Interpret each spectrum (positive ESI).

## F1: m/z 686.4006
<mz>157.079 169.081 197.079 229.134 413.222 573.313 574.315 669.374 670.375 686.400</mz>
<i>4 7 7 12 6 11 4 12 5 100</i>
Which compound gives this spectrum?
Precursor loses NH3 to 669.374. Retention time: 3.0 min.

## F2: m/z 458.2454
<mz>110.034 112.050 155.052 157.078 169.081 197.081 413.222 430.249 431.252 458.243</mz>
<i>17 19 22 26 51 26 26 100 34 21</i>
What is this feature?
Precursor loses CO to 430.249, CH3NO to 413.222. Low-mass fragments fit 112.050 C4H6N3O+, 110.034 C4H4N3O+. Retention time: 3.0 min.

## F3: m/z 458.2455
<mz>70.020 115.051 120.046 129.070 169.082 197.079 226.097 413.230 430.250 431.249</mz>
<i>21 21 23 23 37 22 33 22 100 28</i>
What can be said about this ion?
Precursor loses CO to 430.250. Low-mass fragments fit 129.070 C10H9+. Retention time: 3.0 min.

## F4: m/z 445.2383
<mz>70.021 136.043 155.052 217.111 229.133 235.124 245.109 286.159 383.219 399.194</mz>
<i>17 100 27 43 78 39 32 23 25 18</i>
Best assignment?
Reads as magnesium adduct ion (MgC17H38N2O8Na+). Retention time: 3.4 min.

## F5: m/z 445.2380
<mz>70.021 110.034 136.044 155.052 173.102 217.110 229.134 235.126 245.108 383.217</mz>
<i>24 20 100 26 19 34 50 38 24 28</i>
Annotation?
Low-mass fragments fit 110.034 C4H4N3O+. Retention time: 3.4 min.

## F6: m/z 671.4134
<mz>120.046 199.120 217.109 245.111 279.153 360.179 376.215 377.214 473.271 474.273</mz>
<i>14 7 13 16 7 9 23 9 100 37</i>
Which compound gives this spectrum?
Ion formula probably C35H55N6O7+. This spectrum alone may not be enough to confirm it. Retention time: 3.5 min.
Annotated peaks: 473.271: C20H37N6O7+; 377.214: C14H29N6O6+; 245.111: C8H15N5O4+•

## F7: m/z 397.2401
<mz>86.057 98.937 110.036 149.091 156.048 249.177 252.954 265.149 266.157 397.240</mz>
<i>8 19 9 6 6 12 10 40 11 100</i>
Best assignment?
Low-mass fragments fit 149.091 C5H13N2O3+. Retention time: 4.1 min.

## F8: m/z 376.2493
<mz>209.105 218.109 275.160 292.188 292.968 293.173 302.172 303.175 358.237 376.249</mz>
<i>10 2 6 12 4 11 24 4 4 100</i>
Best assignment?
Precursor loses H2O to 358.237. Retention time: 4.4 min.

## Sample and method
Organism or sample type: Paenibacillus
Instrument: impact HD
Run details: treatment: coffee extract; material: bacterial culture extract; time: 96 h; medium: BHI
Title: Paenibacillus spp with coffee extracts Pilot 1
Tags: Paenibacillus, Coffee
MassIVE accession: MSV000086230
